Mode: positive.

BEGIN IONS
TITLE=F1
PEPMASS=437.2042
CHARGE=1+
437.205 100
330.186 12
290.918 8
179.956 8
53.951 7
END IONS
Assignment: The ion is C23H30N2NaO5+. This ion alone may not settle the call. Eluted at 200 s.

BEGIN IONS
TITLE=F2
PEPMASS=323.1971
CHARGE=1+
168.102 100 C9H14NO2+
108.081 76 C7H10N+
180.102 23 C10H14NO2+
156.102 9 C8H14NO2+
150.092 7 C9H12NO+
166.086 4 C9H12NO2+
305.183 3
169.105 3
138.091 3
269.827 2
END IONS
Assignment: Ion formula probably C17H27N2O4+. Eluted at 204 s.

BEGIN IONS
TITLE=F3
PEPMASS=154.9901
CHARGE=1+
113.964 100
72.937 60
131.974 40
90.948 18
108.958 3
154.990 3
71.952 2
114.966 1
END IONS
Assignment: Likely inorganic or metal-containing ion. Eluted at 196 s.

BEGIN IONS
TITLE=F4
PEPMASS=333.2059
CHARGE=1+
91.054 100 C7H7+
164.107 98
333.207 82 precursor
287.200 56 C19H27O2+ (loss of CH2O2)
269.190 43 C19H25O+ (loss of CH2O2 + H2O)
297.220 27
242.212 24
81.070 23 C6H9+
147.117 23 C11H15+
315.197 22 C20H27O3+ (loss of H2O)
END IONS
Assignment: Ion C20H29O4+, likely [M+H]+ of C20H28O4; structure open. Eluted at 207 s.
Possible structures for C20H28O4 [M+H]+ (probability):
  31% Marrubiin, CC1CC2OC(=O)C3(C)CCCC(C)(C23)C1(O)CCc1ccoc1
  69% other

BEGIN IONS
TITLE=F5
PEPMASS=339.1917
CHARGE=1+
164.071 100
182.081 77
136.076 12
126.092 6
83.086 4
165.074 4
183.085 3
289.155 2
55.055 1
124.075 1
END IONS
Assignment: Ion formula probably C20H28NaO3+. This ion alone may not settle the call. Some main peaks are unassigned, so the spectrum may be mixed. Eluted at 199 s.

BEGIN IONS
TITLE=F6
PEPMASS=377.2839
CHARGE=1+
377.284 100 precursor
223.149 31 C17H19+
251.180 28 C19H23+
157.101 19 C12H13+
109.101 18 C8H13+
81.070 18 C6H9+
119.086 16 C9H11+
249.165 13
126.091 9
359.273 8 C27H35+ (loss of H2O)
END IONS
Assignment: Ion C27H37O+, likely [M+H-2H2O]+ of C27H40O3; structure open. Eluted at 203 s.
Possible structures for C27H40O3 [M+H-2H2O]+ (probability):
  37% Calcipotriol, C=C1C(=CC=C2CCCC3(C)C2CCC3C(C)C=CC(O)C2CC2)CC(O)CC1O
  16% CC(C=CC(O)C1CC1)C1CCC2C3=CC=C4CC(O)CC(O)C4(C)C3CCC21C
  47% other

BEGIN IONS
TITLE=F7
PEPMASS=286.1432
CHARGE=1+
121.065 100 C8H9O+ (*CCc1ccc(O)cc1)
138.091 31 C8H12NO+ (*NCCc1ccc(O)cc1)
107.049 20 C7H7O+ hydroxybenzyl
286.143 10 precursor
122.068 3
93.070 2
241.195 2
END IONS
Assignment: Likely 3-(4-hydroxyphenyl)-N-[2-(4-hydroxyphenyl)ethyl]propanamide, O=C(CCc1ccc(O)cc1)NCCc1ccc(O)cc1 (C17H19NO3, [M+H]+). Eluted at 197 s.
Possible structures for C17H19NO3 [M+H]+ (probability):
  72% 3-(4-hydroxyphenyl)-N-[2-(4-hydroxyphenyl)ethyl]propanamide, O=C(CCc1ccc(O)cc1)NCCc1ccc(O)cc1
  28% other

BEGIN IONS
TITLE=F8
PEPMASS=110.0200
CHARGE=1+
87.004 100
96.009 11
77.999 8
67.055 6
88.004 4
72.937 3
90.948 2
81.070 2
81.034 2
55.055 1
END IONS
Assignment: Reads as magnesium adduct ion (MgC2H4N3O+). This scan alone may not settle the call. Eluted at 192 s.

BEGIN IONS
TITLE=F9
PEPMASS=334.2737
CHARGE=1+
334.274 100 precursor
210.113 72
91.054 44 C7H7+
242.212 29 C14H28NO2+ (loss of C7H8)
58.066 9 C3H8N+
317.214 8
133.102 6 C10H13+
107.086 6 C8H11+
232.846 5
201.926 5
END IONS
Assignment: Ion C21H36NO2+, likely [M]+ of C21H36NO2; structure open. Eluted at 205 s.
Possible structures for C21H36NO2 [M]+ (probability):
  22% C[N+](C)(CCCCCCCCCCCC(=O)O)Cc1ccccc1 (in silico)
  78% other

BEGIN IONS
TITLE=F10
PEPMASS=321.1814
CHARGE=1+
196.097 100 C10H14NO3+
321.179 38 precursor
126.091 26 C7H12NO+
108.081 16 C7H10N+
178.086 15 C10H12NO2+
83.086 15 C6H11+
55.055 6 C4H7+
303.169 5
261.160 4
139.950 3
END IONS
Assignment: Ion formula probably C17H25N2O4+. Eluted at 190 s.

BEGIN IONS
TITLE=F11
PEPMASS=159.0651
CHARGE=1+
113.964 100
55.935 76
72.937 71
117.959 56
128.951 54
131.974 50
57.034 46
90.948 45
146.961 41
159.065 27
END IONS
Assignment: Ion formula probably C7H11O4+. This scan alone may not settle the call. Some main peaks are unassigned, so the spectrum may be mixed. Eluted at 192 s.

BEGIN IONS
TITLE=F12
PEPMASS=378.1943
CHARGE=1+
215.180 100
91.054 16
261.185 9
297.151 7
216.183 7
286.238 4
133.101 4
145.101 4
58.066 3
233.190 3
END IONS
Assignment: Candidate ion formulas, none certain: C17H32NO6S+ (score 0.51, explains 76%). Top candidate: [M+H]+ of C17H31NO6S. Assuming C17H32NO6S+: fragments: 297.151 C16H25O3S+, 286.238 C16H32NO3+, 215.180 C16H23+, 133.101 C10H13+, 91.054 C7H7+. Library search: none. Eluted at 196 s.

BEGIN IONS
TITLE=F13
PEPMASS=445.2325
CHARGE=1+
250.144 100 C14H20NO3+
267.170 76 C14H23N2O3+
72.081 53 C4H10N+
137.060 49 C8H9O2+
89.060 33
133.086 24
445.234 20 precursor
179.070 16 C10H11O3+
80.055 6
251.148 6
END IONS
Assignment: Tentatively JBIR-94, COc1cc(CCC(=O)NCCCCNC(=O)CCc2ccc(O)c(OC)c2)ccc1O or a related isomer (C24H32N2O6, [M+H]+). Eluted at 203 s.
Possible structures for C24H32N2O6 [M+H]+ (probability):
  41% JBIR-94, COc1cc(CCC(=O)NCCCCNC(=O)CCc2ccc(O)c(OC)c2)ccc1O
  3% COc1ccc(CCC(=O)NCCCCNC(=O)CCc2ccc(OC)c(O)c2)cc1O (in silico)
  56% other

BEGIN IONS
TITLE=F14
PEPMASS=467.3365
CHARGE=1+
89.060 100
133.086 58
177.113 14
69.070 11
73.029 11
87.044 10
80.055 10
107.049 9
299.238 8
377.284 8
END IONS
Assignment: Candidate ion formulas, none certain: C27H47O6+ (score 0.86, explains 77%). Top candidate: [M+H]+ of C27H46O6. Assuming C27H47O6+: fragment formulas: 377.284 C27H37O+, 107.049 C7H7O+, 87.044 C4H7O2+, 73.029 C3H5O2+, 69.070 C5H9+. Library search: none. Eluted at 205 s.

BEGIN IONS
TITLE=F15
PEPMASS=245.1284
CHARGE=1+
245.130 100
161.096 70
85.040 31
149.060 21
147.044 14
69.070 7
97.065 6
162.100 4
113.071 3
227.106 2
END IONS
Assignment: Candidate ion formulas, none certain: C14H17N2O2+ (score 0.58, explains 87%). Assuming C14H17N2O2+: fragment formulas: 161.096 C11H13O+, 149.060 C9H9O2+, 147.044 C9H7O2+, 113.071 C5H9N2O+, 97.065 C6H9O+, 85.040 C3H5N2O+, 69.070 C5H9+. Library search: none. Eluted at 202 s.

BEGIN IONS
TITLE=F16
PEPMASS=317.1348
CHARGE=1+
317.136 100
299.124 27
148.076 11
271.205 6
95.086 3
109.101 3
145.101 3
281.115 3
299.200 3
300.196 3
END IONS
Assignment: Ion C16H22NaO5+, likely [M+Na]+ of C16H22O5; structure open. Eluted at 198 s.

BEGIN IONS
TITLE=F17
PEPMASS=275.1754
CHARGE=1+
150.091 100 C9H12NO+
126.091 12 C7H12NO+
275.173 10 precursor
180.000 7
75.086 6
78.970 6
60.933 5
END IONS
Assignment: The ion is C16H23N2O2+. This scan alone may not settle the call. Eluted at 190 s.

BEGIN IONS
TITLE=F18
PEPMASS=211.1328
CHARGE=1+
126.092 100
83.086 63 C6H11+
147.117 55 C11H15+ (loss of CH2O2 + H2O)
194.118 42
81.070 39 C6H9+
105.070 30 C8H9+
55.055 27 C4H7+
128.951 24
123.117 24 C9H15+ (loss of C3H4O3)
157.101 21 C12H13+ (loss of 3 H2O)
END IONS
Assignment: The ion is C12H19O3+. Eluted at 202 s.

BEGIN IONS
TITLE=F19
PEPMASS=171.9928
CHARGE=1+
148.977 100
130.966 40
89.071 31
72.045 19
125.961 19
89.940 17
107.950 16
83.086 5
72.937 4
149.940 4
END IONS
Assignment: Likely inorganic or metal-containing ion. Eluted at 198 s.

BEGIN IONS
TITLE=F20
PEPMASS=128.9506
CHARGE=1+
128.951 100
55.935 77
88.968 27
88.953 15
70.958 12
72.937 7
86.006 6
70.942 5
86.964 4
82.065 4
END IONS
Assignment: Likely inorganic or metal-containing ion. Eluted at 190 s.

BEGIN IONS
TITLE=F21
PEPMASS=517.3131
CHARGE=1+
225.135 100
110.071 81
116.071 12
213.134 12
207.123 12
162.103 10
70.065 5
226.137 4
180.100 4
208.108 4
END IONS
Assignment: Ion formula probably C28H46NaO7+. This scan alone may not settle the call. Eluted at 197 s.

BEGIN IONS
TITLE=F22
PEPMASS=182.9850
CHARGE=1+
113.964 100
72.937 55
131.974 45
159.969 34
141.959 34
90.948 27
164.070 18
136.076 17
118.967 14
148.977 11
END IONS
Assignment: Likely inorganic or metal-containing ion. Eluted at 192 s.

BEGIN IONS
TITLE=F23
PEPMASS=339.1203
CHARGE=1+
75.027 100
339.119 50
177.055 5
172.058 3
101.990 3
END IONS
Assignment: The ion is C18H20NaO5+. This ion alone may not settle the call. Some main peaks are unassigned, so the spectrum may be mixed. Eluted at 197 s.

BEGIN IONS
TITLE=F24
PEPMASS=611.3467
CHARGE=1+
345.182 100 C19H25N2O4+
470.264 35 C26H36N3O5+
611.346 30 precursor
166.087 23 C9H12NO2+
486.262 19
142.087 8 C7H12NO2+
180.103 8 C10H14NO2+
98.060 7 C5H8NO+
214.184 6
578.442 6
END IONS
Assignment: Ion C33H47N4O7+, likely [M+H]+ of C33H46N4O7; structure open. Eluted at 207 s.
Possible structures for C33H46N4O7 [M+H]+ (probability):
  9% CCC1C(C=C2NC(Cc3[nH]c(CC4NC(=O)C(C(C)O)=C4C)c(C)c3CCC(=O)O)=C(CCC(=O)O)C2C)NC(=O)C1C
  7% CCC1C(CC2=NC(Cc3[nH]c(CC4NC(=O)C(CCO)=C4C)c(C)c3CCC(=O)O)C(CCC(=O)O)=C2C)NC(=O)C1C (in silico)
  4% CCC1=C(C)C(Cc2[nH]c(Cc3[nH]c(CC4NC(=O)C(C)C4CCO)c(C)c3CCC(=O)O)c(CCC(=O)O)c2C)NC1=O (in silico)
  80% other

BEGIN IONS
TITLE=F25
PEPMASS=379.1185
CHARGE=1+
215.180 100 C16H23+
379.119 65 precursor
91.054 29 C7H7+
216.183 26
286.238 11
58.066 10
89.060 10 C4H9O2+
133.101 5 C10H13+
119.086 4 C9H11+
159.117 4 C12H15+
END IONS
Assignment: Ion C17H24NaO6S+, likely [M+Na]+ of C17H24O6S; structure open. This ion alone may not settle the call. Eluted at 196 s.

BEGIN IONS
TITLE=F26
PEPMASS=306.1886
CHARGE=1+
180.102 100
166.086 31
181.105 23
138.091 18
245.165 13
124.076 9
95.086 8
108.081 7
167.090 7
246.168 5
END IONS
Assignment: Ion formula probably C17H25N2O3+. What was isolated is the M+1 isotope of that ion. Eluted at 203 s.

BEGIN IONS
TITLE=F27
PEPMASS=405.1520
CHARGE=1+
299.110 100 C12H20NaO7+
405.150 29 precursor
167.070 8 C9H11O3+
214.187 5
260.765 4
57.039 4
50.947 4
54.978 3
END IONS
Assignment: Ion formula probably C19H26NaO8+. Eluted at 194 s.

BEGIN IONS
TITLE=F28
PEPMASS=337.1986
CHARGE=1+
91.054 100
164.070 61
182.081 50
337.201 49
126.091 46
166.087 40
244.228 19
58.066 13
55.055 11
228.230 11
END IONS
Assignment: By mass alone: 126.091 C7H12NO+, 91.054 C7H7+, 58.066 C3H8N+, 55.055 C4H7+. Formula: undetermined. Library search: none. Eluted at 198 s.

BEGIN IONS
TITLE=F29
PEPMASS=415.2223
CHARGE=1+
89.060 100
220.133 95 C13H18NO2+
72.081 91 C4H10N+
250.144 77 C14H20NO3+
267.170 74 C14H23N2O3+
237.159 69 C13H21N2O2+
182.118 63 C10H16NO2+
183.121 54
309.095 53
133.086 44
END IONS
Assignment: Ion C23H31N2O5+, likely [M+H]+ of C23H30N2O5; structure open. This scan alone may not settle the call. Eluted at 199 s.
Possible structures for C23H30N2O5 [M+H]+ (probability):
  16% COc1cc(CCC(=O)NCCCCNC(=O)CCc2ccc(O)cc2)ccc1O (in silico)
  84% other

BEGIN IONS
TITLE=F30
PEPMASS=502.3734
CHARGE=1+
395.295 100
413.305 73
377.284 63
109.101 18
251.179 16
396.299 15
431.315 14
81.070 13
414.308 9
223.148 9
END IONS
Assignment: Ion C27H52NO7+, likely [M+NH4]+ of C27H48O7; structure open. Some main peaks are unassigned, so the spectrum may be mixed. Eluted at 203 s.

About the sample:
Organism: Rattus norvegicus
Instrument: Q Exactive
Preparation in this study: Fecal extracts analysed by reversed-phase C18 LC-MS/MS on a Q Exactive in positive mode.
Sample metadata: setting: normal light-dark cycle; treatment: control diet; material: feces
Project: ONR Primary - Rat - fecal
